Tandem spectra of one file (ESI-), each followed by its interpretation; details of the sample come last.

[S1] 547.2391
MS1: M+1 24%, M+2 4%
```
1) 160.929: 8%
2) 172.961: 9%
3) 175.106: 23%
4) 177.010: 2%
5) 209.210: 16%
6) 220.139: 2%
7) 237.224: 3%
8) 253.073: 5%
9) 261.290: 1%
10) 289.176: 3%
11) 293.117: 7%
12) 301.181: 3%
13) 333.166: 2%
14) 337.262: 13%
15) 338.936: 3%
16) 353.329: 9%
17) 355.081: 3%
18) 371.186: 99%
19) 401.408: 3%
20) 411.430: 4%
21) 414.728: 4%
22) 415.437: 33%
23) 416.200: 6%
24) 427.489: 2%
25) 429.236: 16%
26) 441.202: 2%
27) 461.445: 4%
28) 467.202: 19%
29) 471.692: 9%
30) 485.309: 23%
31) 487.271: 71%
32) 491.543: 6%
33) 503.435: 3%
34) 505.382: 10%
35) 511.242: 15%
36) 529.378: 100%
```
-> Tentative composition C25H39O13-. Another ion of the same compound would help confirm this. Much of the strong signal is not assigned to this ion. RT = 42.4 min CE 35.

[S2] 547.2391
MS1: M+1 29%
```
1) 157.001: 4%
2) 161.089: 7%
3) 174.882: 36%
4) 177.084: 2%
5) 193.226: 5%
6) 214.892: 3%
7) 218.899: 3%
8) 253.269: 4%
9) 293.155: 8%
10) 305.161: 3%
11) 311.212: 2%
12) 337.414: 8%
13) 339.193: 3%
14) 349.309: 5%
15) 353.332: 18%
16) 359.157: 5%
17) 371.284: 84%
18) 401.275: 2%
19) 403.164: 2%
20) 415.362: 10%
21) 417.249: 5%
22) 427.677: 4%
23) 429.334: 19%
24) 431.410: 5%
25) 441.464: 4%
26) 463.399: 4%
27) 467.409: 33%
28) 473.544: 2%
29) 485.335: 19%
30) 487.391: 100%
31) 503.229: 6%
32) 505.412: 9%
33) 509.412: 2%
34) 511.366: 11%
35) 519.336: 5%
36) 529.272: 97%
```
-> Tentative composition C25H39O13-. Another ion of the same compound would help confirm this. Much of the strong signal is not assigned to this ion. RT = 42.4 min CE 35.

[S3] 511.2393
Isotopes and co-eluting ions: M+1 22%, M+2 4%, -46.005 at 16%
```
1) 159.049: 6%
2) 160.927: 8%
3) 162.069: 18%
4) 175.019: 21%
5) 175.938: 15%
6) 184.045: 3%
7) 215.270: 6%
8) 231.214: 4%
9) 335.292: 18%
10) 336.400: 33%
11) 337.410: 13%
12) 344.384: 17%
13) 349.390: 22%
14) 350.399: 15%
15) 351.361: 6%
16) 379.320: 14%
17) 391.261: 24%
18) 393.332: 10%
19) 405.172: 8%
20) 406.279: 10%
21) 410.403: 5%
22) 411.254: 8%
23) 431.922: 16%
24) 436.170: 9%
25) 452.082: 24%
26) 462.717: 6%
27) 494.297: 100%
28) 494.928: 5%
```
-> Tentative composition C22H39O13-. Much of the strong signal is not assigned to this ion. RT = 42.4 min CE 35.

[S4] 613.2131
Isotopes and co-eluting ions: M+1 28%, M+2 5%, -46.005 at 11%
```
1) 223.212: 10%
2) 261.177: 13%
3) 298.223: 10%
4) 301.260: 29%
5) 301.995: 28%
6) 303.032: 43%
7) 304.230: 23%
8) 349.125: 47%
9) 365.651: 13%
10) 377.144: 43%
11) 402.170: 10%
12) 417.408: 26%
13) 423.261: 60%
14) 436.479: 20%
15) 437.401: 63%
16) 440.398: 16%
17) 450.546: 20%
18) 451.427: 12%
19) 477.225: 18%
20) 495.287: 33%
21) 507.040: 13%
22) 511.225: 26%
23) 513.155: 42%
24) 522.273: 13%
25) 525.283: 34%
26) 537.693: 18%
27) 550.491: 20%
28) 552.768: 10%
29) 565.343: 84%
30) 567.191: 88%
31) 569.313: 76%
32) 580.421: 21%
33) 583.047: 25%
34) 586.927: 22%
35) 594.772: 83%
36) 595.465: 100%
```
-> Tentative composition C28H37O15-. A better scan would help confirm this. Much of the strong signal is not assigned to this ion. RT = 42.5 min CE 35.

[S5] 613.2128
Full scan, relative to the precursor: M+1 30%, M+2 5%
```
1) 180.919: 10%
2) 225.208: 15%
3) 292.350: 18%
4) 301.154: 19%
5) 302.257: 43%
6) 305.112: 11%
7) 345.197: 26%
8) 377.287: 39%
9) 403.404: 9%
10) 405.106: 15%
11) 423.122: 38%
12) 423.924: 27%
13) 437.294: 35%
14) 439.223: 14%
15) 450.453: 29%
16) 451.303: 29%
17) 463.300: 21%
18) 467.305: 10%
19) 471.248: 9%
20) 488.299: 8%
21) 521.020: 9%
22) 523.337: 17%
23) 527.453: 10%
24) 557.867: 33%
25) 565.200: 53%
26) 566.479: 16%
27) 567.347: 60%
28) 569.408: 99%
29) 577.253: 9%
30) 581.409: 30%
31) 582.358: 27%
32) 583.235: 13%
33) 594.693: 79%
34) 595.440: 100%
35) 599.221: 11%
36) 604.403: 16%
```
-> Tentative composition C28H37O15-. Much of the strong signal is not assigned to this ion. RT = 42.5 min CE 35.

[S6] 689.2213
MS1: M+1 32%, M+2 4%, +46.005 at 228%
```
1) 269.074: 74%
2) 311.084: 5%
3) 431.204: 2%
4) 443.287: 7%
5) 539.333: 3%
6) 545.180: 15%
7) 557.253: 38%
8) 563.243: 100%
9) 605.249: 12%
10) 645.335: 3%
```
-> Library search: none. Tentative formulas, best first: C33H41N2O10S2- (score 0.13, explains 92%). RT = 42.8 min CE 35.

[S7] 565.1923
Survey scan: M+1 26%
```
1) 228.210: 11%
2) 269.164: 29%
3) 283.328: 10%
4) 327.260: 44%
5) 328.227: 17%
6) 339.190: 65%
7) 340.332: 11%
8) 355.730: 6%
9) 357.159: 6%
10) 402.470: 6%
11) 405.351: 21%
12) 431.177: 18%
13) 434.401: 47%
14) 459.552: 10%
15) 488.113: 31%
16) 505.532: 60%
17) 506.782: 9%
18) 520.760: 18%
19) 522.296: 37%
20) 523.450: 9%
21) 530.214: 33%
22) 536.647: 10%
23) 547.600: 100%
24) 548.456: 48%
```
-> Tentative composition C27H33O13-. Much of the strong signal is not assigned to this ion. RT = 42.8 min CE 35.

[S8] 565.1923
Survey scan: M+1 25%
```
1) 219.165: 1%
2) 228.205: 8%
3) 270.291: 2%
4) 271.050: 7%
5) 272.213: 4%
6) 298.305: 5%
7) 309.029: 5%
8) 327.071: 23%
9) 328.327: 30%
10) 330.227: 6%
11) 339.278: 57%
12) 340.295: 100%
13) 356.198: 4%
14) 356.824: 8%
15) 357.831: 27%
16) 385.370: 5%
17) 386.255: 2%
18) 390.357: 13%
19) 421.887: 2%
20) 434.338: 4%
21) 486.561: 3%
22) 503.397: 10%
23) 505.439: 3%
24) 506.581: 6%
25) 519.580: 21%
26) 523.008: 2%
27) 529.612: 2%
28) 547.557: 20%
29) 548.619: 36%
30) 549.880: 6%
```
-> Tentative composition C27H33O13-. Much of the strong signal is not assigned to this ion. RT = 42.9 min CE 35.

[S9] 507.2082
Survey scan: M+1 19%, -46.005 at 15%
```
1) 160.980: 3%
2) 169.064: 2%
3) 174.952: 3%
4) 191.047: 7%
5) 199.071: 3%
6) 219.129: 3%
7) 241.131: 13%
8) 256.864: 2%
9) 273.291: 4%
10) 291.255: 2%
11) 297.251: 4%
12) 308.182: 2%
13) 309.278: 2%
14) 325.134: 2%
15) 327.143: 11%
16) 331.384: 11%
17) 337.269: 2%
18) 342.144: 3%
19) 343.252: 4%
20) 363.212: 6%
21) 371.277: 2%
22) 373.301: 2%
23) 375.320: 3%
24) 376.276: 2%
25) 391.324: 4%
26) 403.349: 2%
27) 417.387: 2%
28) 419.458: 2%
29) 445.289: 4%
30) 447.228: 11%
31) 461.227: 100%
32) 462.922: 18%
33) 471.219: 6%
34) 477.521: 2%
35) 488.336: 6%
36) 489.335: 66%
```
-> Ion formula C22H35O13-; adduct and structure open. A better scan would help confirm this. Much of the strong signal is not assigned to this ion. RT = 43.0 min CE 35.

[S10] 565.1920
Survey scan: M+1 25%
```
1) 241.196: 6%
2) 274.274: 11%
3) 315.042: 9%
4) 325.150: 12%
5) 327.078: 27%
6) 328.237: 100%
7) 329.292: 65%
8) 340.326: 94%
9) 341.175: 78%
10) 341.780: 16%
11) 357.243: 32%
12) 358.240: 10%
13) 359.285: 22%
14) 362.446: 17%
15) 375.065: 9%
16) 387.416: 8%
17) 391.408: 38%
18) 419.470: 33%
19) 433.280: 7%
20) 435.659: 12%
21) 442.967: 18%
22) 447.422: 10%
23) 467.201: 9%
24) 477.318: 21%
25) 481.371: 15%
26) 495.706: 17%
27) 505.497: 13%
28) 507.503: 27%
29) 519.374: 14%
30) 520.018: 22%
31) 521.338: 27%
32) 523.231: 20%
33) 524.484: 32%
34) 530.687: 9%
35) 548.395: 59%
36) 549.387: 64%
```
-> Tentative composition C27H33O13-. Much of the strong signal is not assigned to this ion. RT = 43.0 min CE 35.

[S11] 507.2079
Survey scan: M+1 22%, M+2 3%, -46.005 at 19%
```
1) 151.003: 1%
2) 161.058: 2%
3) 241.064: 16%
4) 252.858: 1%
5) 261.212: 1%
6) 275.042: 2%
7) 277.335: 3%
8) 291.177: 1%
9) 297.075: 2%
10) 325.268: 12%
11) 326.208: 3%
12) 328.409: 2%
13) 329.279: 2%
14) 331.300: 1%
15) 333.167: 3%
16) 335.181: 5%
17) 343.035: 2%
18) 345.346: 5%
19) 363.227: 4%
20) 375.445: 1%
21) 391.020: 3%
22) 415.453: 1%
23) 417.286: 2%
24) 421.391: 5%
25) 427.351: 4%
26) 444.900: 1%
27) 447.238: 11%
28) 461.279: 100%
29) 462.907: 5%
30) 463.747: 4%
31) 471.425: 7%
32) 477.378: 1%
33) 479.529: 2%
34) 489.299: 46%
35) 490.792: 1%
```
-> Ion formula C22H35O13-; adduct and structure open. A better scan would help confirm this. Much of the strong signal is not assigned to this ion. RT = 43.0 min CE 35.

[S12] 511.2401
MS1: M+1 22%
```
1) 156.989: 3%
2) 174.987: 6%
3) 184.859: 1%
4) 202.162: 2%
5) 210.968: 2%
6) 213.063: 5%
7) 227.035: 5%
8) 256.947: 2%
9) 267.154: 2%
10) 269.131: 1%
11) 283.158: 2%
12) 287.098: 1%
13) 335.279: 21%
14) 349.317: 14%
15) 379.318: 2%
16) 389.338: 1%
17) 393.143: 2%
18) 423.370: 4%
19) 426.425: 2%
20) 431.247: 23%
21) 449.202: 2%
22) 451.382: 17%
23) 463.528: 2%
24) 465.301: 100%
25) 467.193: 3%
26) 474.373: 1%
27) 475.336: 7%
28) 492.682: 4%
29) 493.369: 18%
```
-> Ion formula C22H39O13-; adduct and structure open. A better scan would help confirm this. Much of the strong signal is not assigned to this ion. RT = 43.0 min CE 35.

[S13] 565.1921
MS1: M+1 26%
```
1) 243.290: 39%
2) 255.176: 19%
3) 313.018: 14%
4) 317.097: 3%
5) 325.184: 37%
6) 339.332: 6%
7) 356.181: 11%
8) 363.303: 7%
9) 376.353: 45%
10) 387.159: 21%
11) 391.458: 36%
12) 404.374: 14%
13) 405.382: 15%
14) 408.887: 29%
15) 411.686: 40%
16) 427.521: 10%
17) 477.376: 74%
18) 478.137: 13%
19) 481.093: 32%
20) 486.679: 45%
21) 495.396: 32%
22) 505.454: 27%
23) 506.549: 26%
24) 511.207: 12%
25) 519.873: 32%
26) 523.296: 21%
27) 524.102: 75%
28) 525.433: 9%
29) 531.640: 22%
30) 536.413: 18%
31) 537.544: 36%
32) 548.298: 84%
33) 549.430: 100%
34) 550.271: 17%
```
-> Tentative composition C27H33O13-. Much of the strong signal is not assigned to this ion. RT = 43.1 min CE 35.

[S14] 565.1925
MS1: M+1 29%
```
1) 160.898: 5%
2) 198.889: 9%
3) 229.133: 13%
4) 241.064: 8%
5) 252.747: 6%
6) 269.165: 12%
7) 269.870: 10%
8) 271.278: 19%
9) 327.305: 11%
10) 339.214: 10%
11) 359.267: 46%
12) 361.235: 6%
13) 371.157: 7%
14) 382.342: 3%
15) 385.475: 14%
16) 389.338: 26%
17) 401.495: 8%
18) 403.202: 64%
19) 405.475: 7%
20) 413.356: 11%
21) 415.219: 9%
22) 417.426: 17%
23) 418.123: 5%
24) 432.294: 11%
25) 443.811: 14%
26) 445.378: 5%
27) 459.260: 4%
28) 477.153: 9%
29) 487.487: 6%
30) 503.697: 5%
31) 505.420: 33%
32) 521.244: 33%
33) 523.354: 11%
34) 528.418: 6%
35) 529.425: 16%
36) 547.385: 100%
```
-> Tentative composition C27H33O13-. Much of the strong signal is not assigned to this ion. RT = 43.2 min CE 35.

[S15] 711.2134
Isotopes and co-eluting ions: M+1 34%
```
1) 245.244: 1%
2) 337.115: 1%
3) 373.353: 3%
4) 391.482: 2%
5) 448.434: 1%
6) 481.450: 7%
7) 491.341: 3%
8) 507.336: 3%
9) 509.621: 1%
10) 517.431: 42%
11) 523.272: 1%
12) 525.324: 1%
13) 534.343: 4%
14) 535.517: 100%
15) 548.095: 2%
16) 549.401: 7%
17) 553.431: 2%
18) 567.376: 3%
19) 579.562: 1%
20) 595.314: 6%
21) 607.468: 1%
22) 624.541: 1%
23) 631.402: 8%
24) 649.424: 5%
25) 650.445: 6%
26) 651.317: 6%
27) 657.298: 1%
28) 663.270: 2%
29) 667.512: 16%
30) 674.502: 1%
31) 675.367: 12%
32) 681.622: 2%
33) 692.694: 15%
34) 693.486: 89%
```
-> Tentative composition C32H39O18-. Much of the strong signal is not assigned to this ion. RT = 43.3 min CE 35.

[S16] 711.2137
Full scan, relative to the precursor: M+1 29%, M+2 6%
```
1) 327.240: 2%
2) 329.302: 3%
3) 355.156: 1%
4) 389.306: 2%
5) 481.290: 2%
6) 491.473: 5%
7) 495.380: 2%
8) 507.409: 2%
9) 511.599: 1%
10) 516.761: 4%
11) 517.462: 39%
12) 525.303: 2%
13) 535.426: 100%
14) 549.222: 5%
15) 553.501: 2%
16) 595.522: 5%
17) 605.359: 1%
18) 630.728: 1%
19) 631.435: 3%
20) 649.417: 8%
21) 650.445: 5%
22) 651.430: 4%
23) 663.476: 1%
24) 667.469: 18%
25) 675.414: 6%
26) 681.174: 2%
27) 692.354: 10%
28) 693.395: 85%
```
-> Tentative composition C32H39O18-. Much of the strong signal is not assigned to this ion. RT = 43.4 min CE 35.

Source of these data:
Listed for the study as a whole: Petroselinum crispum, blank sample
Instrument: LTQ-FT (Thermo Fisher Scientific)
Run details: organism: Petroselinum crispum; tissue: shoot; cultivar: Paramount
Data set: LC-MS analysis of parsley
